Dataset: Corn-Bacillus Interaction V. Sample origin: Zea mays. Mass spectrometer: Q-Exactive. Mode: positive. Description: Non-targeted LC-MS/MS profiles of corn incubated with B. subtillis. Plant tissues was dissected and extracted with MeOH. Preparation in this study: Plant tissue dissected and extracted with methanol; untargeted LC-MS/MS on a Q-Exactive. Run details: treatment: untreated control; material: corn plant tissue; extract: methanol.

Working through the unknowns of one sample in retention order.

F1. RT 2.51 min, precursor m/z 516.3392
87.0445 (I=7) [C4H7O2+]  89.9848 (I=6)  117.0910 (I=76) [C6H13O2+]  140.0685 (I=60)  175.1345 (I=15)  177.0933 (I=12)  193.1460 (I=9)  194.0470 (I=8)  205.0500 (I=13) [C11H9O4+]  233.1782 (I=7)  250.0832 (I=8)  251.0912 (I=14) [C13H15O5+]  309.2267 (I=100) [C15H33O6+]  310.2342 (I=11)  455.1522 (I=6)
Assignment: Best ion formula, uncertain: C23H50NO11+. Another ion of the same compound would help confirm this.

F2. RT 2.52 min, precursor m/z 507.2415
124.0393 (I=5)  137.0597 (I=9) [C8H9O2+]  224.0558 (I=5)  268.0821 (I=4)  273.1671 (I=25) [C12H26NaO5+]  345.1886 (I=100) [C15H30NaO7+]  346.1921 (I=21)  507.2396 (I=20) [C21H40NaO12+ precursor]
Assignment: Ion C21H40NaO12+, likely [M+Na]+ of C21H40O12; structure open.

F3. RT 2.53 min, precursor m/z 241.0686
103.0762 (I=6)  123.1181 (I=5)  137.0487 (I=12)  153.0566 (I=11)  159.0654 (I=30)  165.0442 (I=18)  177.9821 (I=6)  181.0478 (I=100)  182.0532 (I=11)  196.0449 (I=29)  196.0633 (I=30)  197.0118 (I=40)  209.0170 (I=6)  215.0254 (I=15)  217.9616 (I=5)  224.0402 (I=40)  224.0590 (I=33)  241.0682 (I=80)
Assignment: Ion C9H14NaO6+, likely [M+Na]+ of C9H14O6; structure open.

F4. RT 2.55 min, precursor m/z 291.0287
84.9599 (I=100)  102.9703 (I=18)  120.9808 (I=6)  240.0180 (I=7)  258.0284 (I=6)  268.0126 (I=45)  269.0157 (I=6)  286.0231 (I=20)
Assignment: Probably not a sample metabolite as such: calcium adduct ion, CaC11H11N2O5+.

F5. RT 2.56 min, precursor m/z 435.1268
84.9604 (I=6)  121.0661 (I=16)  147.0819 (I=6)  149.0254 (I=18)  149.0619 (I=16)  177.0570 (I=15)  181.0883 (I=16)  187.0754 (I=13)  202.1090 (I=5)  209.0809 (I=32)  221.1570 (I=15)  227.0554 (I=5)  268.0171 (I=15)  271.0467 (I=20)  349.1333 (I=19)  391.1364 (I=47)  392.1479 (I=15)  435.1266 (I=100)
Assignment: Best ion formula, uncertain: C19H24NaO10+. A better scan would help confirm this.

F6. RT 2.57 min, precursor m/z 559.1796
83.0110 (I=3) [C2H4NaO2+]  95.0114 (I=8) [C3H4NaO2+]  111.0068 (I=2)  112.0141 (I=2)  113.0220 (I=8) [C3H6NaO3+]  140.0695 (I=5)  185.0421 (I=19) [C6H10NaO5+]  201.0368 (I=36) [C6H10NaO6+]  201.0534 (I=7) [C10H10NaO3+]  202.0437 (I=3)  202.0617 (I=3)  203.0837 (I=2)  219.0659 (I=5) [C12H11O4+]  289.0701 (I=4)  349.0923 (I=2) [C17H17O8+]  363.1069 (I=4)  379.1151 (I=6) [C20H20NaO6+]  559.1792 (I=100) [C26H32NaO12+ precursor]
Assignment: Ion C26H32NaO12+, likely [M+Na]+ of C26H32O12; structure open.
Ranked candidates for C26H32O12 [M+Na]+: 8% 1-Hydroxypinoresinol 1-O-glucoside, COc1cc(C2OCC3(OC4OC(CO)C(O)C(O)C4O)C(c4ccc(O)c(OC)c4)OCC23)ccc1O; 8% COc1cc(C(=O)C(CO)Oc2ccc(C=CCOC3OC(CO)C(O)C(O)C3O)cc2OC)ccc1O (in silico); 84% other

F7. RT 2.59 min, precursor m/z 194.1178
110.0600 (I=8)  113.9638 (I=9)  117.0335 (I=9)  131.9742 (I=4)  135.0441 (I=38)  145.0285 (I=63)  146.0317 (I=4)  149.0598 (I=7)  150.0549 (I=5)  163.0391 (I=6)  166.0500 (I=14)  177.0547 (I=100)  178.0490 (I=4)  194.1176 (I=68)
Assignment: The ion is C11H16NO2+. A better scan would help confirm this. Some main peaks are unassigned, so the spectrum may be mixed.

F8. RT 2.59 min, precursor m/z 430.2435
81.0707 (I=5) [C6H9+]  84.0816 (I=6) [C5H10N+ tetrahydropyridinium (piperidine type)]  85.0292 (I=6) [C4H5O2+]  89.0598 (I=21) [C4H9O2+]  99.0449 (I=8) [C5H7O2+]  102.0913 (I=9) [C5H12NO+]  115.0393 (I=10) [C5H7O3+]  123.1168 (I=22) [C9H15+]  133.0862 (I=17) [C6H13O3+]  147.0805 (I=24) [C10H11O+]  159.0653 (I=26) [C7H11O4+]  165.0933 (I=6)  216.1232 (I=100) [C10H18NO4+]  217.1264 (I=10)  430.2419 (I=30) [C21H36NO8+ precursor]
Assignment: Likely COC(=O)CCC(=O)OCCN1C(C)(C)CC(OC(=O)CCC(=O)OC)CC1(C)C (C21H35NO8, [M+H]+).
Ranked candidates for C21H35NO8 [M+H]+: 75% COC(=O)CCC(=O)OCCN1C(C)(C)CC(OC(=O)CCC(=O)OC)CC1(C)C; 25% other

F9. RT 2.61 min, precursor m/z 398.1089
145.0285 (I=13) [C9H5O2+]  177.0547 (I=100) [C10H9O3+]  178.0581 (I=13)  195.0652 (I=52) [C10H11O4+]  196.0687 (I=7)
Assignment: Best ion formula, uncertain: C17H20NO10+. Another ion of the same compound would help confirm this.

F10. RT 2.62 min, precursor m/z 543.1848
137.0598 (I=67) [C8H9O2+]  138.0652 (I=6)  161.0619 (I=13)  175.0754 (I=24) [C11H11O2+]  184.0522 (I=6)  187.0753 (I=9) [C12H11O2+]  199.0783 (I=9)  203.0531 (I=15) [C6H12NaO6+]  211.0732 (I=29) [C12H12NaO2+]  251.1066 (I=11) [C17H15O2+]  279.1015 (I=13) [C18H15O3+]  311.1277 (I=21) [C19H19O4+]  312.1355 (I=6)  323.1321 (I=7)  333.1095 (I=11) [C19H18NaO4+]  345.1164 (I=6)  363.1274 (I=7)  543.1839 (I=100) [C26H32NaO11+ precursor]
Assignment: Tentatively COc1cc(C2Oc3c(OC)cc(C=CCOC4OC(CO)C(O)C(O)C4O)cc3C2CO)ccc1O or a related isomer (C26H32O11, [M+Na]+). Likely class: 2-arylbenzofuran flavonoids.
Ranked candidates for C26H32O11 [M+Na]+: 35% COc1cc(C2Oc3c(OC)cc(C=CCOC4OC(CO)C(O)C(O)C4O)cc3C2CO)ccc1O; 8% Dehydrodiconiferyl alcohol 4-O-beta-D-glucopyranoside, COc1cc(C2Oc3c(OC)cc(C=CCO)cc3C2CO)ccc1OC1OC(CO)C(O)C(O)C1O; 57% other

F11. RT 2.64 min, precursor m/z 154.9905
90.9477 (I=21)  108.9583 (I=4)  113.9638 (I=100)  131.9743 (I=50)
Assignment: Likely inorganic or metal-containing ion.

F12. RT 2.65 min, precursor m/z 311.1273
137.0598 (I=65) [C8H9O2+]  138.0632 (I=8)  161.0596 (I=19) [C10H9O2+]  187.0753 (I=24) [C12H11O2+]  191.0852 (I=14) [C15H11+]  219.0808 (I=40) [C16H11O+]  220.0850 (I=10)  236.0865 (I=7)  247.0757 (I=21) [C17H11O2+]  248.8998 (I=14)  251.1065 (I=100) [C17H15O2+]  252.1099 (I=28)  264.0771 (I=8)  266.9105 (I=8)  279.1013 (I=58) [C18H15O3+]  280.1059 (I=18)  296.1025 (I=8)  311.1261 (I=41) [C19H19O4+ precursor]
Assignment: Best ion formula, uncertain: C19H19O4+. A better scan would help confirm this.

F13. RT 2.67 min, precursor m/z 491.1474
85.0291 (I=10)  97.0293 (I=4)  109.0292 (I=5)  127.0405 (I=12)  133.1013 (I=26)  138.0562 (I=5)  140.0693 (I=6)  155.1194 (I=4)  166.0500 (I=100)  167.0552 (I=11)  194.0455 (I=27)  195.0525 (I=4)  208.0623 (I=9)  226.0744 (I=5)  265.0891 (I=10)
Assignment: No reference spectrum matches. No confident formula. By mass alone: 133.1013 C10H13+, 85.0291 C4H5O2+.

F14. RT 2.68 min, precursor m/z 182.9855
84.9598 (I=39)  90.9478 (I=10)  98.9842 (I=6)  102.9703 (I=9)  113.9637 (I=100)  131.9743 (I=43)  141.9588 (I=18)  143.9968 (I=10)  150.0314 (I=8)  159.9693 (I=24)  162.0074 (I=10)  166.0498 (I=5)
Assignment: Likely inorganic or metal-containing ion.

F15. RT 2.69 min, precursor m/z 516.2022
76.0218 (I=48) [C2H6NS+]  84.0449 (I=5) [C4H6NO+]  89.0606 (I=5) [C4H9O2+]  116.0166 (I=17) [C4H6NOS+]  131.0871 (I=15)  140.0704 (I=13) [C7H10NO2+]  144.0131 (I=14) [CH6NO7+]  145.1023 (I=5)  149.0978 (I=9)  162.0222 (I=70) [C5H8NO3S+]  163.1145 (I=10) [C8H19OS+]  179.0486 (I=100)  180.0532 (I=7)  191.1092 (I=11)  209.1176 (I=32) [C12H17O3+]  233.0631 (I=15) [C13H13O2S+]  308.0958 (I=10) [C15H18NO4S+]  369.1549 (I=14) [C18H25O8+]
Assignment: Ion C22H34N3O9S+, likely [M+H]+ of C22H33N3O9S; structure open. Likely class: Carboxylic acids and derivatives.
Ranked candidates for C22H33N3O9S [M+H]+: 6% CCC=CCC1C(=O)CC(SCC(NC(=O)CCC(N)C(=O)O)C(=O)NCC(=O)O)C1CC(=O)O (in silico); 4% CCC=CC(SCC(NC(=O)CCC(N)C(=O)O)C(=O)NCC(=O)O)C1C(=O)CCC1CC(=O)O (in silico); 90% other
